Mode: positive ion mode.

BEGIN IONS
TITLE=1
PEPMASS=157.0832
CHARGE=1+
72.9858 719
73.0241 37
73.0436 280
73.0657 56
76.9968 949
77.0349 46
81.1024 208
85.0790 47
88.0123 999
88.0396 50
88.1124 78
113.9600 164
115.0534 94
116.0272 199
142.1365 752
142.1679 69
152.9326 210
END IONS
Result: Unassigned. Eluted at 1372 s.

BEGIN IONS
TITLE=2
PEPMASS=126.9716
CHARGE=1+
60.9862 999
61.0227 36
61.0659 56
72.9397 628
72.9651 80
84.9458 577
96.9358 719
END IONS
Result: Reads as inorganic or metal-containing ion. Eluted at 1382 s.

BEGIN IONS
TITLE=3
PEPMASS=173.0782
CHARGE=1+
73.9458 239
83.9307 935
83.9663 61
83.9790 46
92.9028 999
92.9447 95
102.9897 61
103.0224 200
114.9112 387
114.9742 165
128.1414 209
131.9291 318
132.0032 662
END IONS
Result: Reads as inorganic or metal-containing ion. This scan alone may not settle the call. Eluted at 1380 s.

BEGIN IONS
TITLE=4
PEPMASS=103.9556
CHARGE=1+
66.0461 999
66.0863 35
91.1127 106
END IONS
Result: Reads as inorganic or metal-containing ion. This scan alone may not settle the call. Eluted at 1367 s.

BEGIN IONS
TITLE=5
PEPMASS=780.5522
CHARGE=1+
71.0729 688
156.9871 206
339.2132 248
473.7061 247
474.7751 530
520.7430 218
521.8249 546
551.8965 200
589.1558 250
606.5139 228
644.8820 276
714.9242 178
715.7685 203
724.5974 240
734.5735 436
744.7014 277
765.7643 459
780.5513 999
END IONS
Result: Tentative composition C44H79NO8P+. Much of the strong signal is not assigned to this ion. Eluted at 1380 s.

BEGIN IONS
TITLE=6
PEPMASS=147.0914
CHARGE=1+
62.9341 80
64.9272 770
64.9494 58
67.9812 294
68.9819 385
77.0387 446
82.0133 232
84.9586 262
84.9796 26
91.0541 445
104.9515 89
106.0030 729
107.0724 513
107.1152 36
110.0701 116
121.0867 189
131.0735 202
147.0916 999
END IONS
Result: Tentative composition C9H11N2+. This scan alone may not settle the call. Much of the strong signal is not assigned to this ion. Eluted at 1367 s.

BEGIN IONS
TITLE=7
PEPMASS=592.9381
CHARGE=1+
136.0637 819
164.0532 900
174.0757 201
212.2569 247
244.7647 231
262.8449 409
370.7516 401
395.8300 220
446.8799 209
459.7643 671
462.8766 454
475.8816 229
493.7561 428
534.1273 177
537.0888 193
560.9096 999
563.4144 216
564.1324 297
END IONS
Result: Neutral losses: CH4O to 560.9096, C6H10O4 to 446.8799. Eluted at 1386 s.

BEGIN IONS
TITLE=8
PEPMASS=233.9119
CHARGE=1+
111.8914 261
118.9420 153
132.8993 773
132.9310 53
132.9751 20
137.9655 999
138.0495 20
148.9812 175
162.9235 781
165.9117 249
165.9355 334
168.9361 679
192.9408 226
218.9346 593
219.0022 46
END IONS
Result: Reads as inorganic or metal-containing ion. Eluted at 1391 s.

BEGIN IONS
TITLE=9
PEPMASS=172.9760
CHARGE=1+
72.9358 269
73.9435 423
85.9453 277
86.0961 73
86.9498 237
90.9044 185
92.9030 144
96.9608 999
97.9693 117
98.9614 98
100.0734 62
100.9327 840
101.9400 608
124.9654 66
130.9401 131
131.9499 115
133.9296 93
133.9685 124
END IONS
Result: Reads as inorganic or metal-containing ion. Eluted at 1385 s.

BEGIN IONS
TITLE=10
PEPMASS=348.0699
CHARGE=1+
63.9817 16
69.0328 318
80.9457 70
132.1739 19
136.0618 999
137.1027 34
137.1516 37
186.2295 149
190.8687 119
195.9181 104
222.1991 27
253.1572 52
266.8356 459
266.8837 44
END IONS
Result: Tentatively adenosine 5'-monophosphate, Nc1ncnc2c1ncn2C1OC(COP(=O)(O)O)C(O)C1O or a related isomer (C10H14N5O7P, [M+H]+). Eluted at 1388 s.
Assigned peaks: 69.0328 = C4H5O+ | 136.0618 = C5H6N5+
Structure candidates for C10H14N5O7P [M+H]+, most likely first: 2'-Adenylic acid, Nc1ncnc2c1ncn2C1OC(CO)C(O)C1OP(=O)(O)O: 30% | 3'-AMP, Nc1ncnc2c1ncn2C1OC(CO)C(OP(=O)(O)O)C1O: 8% | adenosine 5'-monophosphate, Nc1ncnc2c1ncn2C1OC(COP(=O)(O)O)C(O)C1O: 4% | 7-(5-O-phosphono-ribofuranosyl)-7H-purin-2-amine, N=c1nc2ncn(C3OC(COP(=O)(O)O)C(O)C3O)c2c[nH]1: 3% | other: 55%

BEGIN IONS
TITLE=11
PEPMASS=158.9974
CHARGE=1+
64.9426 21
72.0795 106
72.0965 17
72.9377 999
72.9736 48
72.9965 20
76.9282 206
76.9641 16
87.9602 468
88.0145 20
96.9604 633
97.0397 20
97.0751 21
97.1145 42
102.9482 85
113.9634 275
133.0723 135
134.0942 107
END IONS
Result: Reads as inorganic or metal-containing ion. Eluted at 1385 s.

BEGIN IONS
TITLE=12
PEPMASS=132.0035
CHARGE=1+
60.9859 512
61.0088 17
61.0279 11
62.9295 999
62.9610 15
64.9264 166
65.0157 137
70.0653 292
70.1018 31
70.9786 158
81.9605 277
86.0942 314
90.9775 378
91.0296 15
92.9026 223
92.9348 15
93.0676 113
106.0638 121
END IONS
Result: Reads as inorganic or metal-containing ion. Eluted at 1380 s.

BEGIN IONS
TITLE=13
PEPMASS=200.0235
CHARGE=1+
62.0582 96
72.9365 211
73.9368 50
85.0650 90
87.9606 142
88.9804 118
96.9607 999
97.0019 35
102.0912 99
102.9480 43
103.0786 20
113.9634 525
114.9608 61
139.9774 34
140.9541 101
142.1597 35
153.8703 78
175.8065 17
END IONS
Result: Reads as inorganic or metal-containing ion. Eluted at 1385 s.

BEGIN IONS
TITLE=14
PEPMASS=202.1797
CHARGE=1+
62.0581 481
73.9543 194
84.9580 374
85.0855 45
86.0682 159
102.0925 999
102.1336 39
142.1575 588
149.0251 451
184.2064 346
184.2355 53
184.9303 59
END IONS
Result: Tentative composition C11H24NO2+. Much of the strong signal is not assigned to this ion. Eluted at 1369 s.

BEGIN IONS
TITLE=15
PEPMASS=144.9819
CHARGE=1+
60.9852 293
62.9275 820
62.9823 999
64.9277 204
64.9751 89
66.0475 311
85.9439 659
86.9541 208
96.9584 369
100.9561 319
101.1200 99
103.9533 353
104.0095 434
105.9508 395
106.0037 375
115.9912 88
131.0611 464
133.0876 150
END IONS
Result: Reads as inorganic or metal-containing ion. Eluted at 1388 s.

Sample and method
Organism or sample type: Homo sapiens
Acquired on: 6540 Q-TOF LC/MS
Study design: Human MAIT cells from healthy donors were stimulated for 16 h with cytokines (IL-12/IL-18), anti-CD3/CD28 antibodies or both, and compared with unstimulated cells. The study asks how TCR-dependent and TCR-independent stimulation change the intracellular metabolome.
Sample: material: MAIT cells (CD161+ TCR Va7.2+), intracellular extract; time: 16 h; treatment: IL-12/IL-18 plus anti-CD3/CD28
Dataset: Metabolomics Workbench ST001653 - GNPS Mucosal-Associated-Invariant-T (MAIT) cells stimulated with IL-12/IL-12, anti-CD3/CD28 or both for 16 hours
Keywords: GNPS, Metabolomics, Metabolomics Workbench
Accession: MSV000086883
